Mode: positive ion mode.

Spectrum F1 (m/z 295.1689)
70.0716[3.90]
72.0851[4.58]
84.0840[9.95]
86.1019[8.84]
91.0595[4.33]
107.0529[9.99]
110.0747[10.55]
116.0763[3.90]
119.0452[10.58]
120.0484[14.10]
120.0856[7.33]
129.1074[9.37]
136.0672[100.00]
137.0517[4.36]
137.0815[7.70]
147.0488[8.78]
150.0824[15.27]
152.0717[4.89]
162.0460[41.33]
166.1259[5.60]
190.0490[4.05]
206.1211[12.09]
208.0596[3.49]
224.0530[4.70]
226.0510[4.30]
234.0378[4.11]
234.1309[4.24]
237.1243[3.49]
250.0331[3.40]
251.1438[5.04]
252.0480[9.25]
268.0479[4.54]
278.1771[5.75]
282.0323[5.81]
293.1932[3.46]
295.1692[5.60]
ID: Ion formula probably C15H23N2O4+. A better scan would help confirm this. Some main peaks are unassigned, so the spectrum may be mixed. Retention 2.9 min.

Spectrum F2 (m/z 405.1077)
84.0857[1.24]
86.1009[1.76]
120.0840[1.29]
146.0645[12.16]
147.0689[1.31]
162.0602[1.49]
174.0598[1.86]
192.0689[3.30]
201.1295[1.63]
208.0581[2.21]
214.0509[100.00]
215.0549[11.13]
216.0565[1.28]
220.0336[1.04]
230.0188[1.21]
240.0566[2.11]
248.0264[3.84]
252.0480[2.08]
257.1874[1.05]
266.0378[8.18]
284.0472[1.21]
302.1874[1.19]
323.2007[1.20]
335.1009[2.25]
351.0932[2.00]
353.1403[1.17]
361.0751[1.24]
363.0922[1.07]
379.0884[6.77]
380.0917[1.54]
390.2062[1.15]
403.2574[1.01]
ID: Likely metal adduct ion. Retention 3.1 min.

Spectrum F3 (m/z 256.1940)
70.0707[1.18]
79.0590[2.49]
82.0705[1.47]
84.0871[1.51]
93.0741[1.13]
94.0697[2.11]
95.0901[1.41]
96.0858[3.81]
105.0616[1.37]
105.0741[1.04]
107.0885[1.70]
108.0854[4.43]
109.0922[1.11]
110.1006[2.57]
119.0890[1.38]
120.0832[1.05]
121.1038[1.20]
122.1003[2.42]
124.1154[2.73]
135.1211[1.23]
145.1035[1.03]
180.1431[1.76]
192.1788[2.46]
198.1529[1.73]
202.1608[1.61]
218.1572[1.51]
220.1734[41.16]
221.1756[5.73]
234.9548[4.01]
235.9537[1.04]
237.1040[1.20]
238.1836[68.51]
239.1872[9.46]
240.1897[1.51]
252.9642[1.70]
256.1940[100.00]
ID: Composition C14H26NO3+; not identified further. A better scan would help confirm this. Retention 3.0 min.

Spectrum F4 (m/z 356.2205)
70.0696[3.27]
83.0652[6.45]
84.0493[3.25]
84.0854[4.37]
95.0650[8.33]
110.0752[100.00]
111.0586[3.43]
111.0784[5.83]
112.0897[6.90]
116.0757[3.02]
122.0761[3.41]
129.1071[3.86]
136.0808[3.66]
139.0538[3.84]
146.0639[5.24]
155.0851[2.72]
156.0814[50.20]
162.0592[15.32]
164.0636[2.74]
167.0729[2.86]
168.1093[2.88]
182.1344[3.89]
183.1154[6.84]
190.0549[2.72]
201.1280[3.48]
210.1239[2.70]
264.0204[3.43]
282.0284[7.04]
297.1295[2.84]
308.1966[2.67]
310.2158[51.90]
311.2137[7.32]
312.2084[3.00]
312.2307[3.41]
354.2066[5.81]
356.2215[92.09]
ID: Composition C17H30N3O5+; not identified further. A better scan would help confirm this. Retention 2.9 min.

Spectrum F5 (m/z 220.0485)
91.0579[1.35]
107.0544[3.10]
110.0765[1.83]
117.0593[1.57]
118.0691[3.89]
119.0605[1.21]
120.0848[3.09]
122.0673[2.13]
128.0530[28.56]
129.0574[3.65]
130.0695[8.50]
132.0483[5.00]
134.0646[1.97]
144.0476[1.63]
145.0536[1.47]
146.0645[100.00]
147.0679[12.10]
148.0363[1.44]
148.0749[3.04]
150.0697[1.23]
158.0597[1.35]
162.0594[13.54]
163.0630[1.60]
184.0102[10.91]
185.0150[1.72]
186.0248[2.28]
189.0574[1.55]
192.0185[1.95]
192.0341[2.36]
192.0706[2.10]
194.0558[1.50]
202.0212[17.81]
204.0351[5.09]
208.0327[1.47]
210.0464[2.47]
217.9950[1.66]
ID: Ranked ion formulas (unconfirmed): C8H14NO2S2+ (53% of fragment height). Retention 3.1 min.

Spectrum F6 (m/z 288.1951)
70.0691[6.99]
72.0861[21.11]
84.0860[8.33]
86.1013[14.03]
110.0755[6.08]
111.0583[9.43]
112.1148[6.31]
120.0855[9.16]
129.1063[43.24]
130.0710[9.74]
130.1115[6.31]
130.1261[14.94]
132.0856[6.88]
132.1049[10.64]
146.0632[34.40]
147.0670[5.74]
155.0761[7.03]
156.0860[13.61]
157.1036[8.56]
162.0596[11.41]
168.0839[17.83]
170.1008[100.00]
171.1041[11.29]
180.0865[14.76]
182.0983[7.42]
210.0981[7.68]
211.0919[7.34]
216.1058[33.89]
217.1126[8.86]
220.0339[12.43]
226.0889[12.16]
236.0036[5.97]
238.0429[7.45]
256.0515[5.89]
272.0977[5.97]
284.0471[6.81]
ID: Ion formula probably C13H26N3O4+. A better scan would help confirm this. Some main peaks are unassigned, so the spectrum may be mixed. Retention 3.0 min.

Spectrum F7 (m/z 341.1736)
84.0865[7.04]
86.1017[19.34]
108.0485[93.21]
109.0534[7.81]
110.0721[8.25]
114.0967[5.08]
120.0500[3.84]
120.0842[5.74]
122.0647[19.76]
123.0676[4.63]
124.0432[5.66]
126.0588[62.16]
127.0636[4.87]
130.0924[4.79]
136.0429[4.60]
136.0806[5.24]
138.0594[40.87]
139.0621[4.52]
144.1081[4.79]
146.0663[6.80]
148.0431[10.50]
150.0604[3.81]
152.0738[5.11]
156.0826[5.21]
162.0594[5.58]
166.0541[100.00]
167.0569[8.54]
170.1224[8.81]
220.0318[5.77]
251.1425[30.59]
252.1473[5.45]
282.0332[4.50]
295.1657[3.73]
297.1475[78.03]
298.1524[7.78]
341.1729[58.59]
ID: Ion formula probably C16H25N2O6+. May be an in-source fragment. Some main peaks are unassigned, so the spectrum may be mixed. Retention 3.0 min.

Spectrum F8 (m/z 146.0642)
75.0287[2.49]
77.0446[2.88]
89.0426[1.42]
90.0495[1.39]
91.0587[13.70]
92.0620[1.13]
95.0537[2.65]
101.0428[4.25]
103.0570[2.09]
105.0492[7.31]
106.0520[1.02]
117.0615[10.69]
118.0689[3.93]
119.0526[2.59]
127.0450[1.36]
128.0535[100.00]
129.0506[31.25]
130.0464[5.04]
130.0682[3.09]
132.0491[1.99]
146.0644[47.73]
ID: Likely formula C6H11NOS ([M+H]+, ion C6H12NOS+). A better scan would help confirm this. Retention 3.1 min.
Annotated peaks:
91.0587 C4H11S+ (loss of C2HNO)
101.0428 C5H9S+ (loss of CH3NO)
128.0535 C6H10NS+ (loss of H2O)
146.0644 precursor

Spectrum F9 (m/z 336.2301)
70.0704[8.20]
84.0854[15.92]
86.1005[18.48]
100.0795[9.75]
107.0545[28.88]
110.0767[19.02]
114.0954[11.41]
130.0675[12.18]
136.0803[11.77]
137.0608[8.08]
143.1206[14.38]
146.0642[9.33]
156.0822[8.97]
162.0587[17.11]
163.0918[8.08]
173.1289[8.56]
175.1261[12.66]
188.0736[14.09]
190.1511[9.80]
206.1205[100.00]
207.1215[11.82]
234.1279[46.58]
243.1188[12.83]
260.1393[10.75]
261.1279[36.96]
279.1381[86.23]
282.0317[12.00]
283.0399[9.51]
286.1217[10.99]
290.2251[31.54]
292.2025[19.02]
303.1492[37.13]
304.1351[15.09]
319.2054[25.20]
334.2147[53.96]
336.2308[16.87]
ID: Ion formula probably C18H30N3O3+. Some main peaks are unassigned, so the spectrum may be mixed. Retention 3.0 min.

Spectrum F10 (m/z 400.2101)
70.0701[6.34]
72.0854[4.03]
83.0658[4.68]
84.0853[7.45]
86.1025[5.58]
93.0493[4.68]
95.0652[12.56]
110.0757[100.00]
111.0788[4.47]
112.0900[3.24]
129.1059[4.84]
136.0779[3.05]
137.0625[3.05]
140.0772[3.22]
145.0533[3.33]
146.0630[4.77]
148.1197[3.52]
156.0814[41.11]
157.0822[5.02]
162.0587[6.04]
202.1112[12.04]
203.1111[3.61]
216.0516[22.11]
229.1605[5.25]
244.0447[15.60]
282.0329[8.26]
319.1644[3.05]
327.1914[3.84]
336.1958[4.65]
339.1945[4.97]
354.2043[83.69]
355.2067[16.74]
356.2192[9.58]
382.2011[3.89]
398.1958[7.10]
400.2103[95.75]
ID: Losses from the precursor: CH2O2 to 354.2043. Retention 2.9 min.

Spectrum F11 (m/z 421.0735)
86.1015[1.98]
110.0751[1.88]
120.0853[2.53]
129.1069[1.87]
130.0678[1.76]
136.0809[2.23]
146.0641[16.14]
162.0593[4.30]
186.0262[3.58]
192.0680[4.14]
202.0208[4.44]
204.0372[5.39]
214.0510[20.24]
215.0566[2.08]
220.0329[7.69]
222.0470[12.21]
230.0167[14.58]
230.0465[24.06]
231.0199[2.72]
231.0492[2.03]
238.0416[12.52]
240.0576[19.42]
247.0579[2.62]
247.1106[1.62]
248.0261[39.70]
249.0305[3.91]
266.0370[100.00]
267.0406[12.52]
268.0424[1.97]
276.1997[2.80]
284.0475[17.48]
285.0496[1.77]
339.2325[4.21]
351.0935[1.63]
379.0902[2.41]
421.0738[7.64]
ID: Ranked ion formulas (unconfirmed): C18H17N2O8S+ (92% of fragment height). Retention 3.1 min.

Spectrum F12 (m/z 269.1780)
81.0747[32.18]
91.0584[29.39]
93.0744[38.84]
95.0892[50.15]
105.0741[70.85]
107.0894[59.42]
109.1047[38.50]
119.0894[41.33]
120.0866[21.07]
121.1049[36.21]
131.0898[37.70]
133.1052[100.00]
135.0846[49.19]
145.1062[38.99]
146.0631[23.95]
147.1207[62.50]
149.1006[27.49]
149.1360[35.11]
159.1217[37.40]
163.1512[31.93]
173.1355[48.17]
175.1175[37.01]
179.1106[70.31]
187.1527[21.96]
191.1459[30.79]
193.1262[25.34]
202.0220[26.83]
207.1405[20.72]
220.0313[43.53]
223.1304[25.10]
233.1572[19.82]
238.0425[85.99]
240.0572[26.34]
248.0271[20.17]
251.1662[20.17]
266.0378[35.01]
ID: Ion formula probably C15H25O4+. A better scan would help confirm this. Some main peaks are unassigned, so the spectrum may be mixed. Retention 3.1 min.

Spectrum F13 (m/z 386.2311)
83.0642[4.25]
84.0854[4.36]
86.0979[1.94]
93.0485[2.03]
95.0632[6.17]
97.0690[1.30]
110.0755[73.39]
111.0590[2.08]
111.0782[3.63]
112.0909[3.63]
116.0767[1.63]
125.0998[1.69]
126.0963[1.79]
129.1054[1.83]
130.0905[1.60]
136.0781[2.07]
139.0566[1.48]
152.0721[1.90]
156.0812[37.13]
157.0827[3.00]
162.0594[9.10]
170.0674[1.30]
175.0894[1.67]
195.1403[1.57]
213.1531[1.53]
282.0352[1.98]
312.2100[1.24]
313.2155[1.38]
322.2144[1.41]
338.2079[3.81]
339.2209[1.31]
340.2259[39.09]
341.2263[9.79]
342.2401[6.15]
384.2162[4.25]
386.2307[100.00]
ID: Ion formula probably C18H32N3O6+. A better scan would help confirm this. Retention 2.8 min.

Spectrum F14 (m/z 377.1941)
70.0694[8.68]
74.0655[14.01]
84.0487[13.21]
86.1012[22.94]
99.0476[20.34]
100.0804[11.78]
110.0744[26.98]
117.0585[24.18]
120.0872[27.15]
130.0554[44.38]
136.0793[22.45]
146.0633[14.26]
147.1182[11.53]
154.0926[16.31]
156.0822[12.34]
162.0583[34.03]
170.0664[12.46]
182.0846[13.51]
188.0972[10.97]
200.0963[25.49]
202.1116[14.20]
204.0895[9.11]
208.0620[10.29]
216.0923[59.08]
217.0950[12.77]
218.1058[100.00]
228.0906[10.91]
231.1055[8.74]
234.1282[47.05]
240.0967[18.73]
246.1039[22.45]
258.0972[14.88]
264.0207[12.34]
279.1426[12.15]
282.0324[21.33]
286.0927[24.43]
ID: Ion formula probably C16H29N2O8+. A better scan would help confirm this. Some main peaks are unassigned, so the spectrum may be mixed. Retention 2.9 min.

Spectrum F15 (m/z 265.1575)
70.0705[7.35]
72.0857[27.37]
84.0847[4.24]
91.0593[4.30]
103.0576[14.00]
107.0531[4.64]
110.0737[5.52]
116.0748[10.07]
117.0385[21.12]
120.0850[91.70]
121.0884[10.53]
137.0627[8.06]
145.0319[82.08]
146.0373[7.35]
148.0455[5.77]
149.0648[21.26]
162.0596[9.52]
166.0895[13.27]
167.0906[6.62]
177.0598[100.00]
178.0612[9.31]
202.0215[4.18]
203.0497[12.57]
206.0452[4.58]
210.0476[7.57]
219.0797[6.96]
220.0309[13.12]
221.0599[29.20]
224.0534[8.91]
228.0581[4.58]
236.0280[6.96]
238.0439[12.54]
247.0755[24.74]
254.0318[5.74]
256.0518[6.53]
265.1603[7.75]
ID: Likely formula C14H20N2O3 ([M+H]+, ion C14H21N2O3+). Some main peaks are unassigned, so the spectrum may be mixed. Retention 2.9 min.

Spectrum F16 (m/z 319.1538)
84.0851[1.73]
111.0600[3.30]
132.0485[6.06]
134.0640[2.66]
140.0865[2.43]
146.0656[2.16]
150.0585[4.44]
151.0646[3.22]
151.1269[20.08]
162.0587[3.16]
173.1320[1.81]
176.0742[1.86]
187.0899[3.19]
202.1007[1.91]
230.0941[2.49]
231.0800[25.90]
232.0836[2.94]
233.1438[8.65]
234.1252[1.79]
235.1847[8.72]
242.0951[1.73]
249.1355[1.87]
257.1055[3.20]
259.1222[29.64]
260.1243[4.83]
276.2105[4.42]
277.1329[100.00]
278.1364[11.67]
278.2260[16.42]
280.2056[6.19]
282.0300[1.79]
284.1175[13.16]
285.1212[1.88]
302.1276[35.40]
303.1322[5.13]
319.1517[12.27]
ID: Ion formula probably C14H19N6O3+. A better scan would help confirm this. Retention 2.9 min.
Annotated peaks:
259.1222 C13H15N4O2+ (loss of CH4N2O)
277.1329 C13H17N4O3+ (loss of CH2N2)
284.1175 C14H14N5O2+ (loss of H2O + NH3)
302.1276 C14H16N5O3+ (loss of NH3)
319.1517 precursor

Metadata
Organism or sample type: Mus musculus
MS platform: impact
Study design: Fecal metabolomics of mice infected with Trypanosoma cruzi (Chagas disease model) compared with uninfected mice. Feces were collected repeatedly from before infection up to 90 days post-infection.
Latitude and longitude as deposited: 32.84 N, 117.26 W
Method: LC-MS C18 positive ESI, maXis Impact
Infection phase: post
Treatment: Trypanosoma cruzi infection (CL+Luc)
Time: day 28 post-infection
Material: feces
Health: Chagas disease (infected)
Extract: 50% methanol
Tags: Chagas, fecal, Trypanosoma cruzi
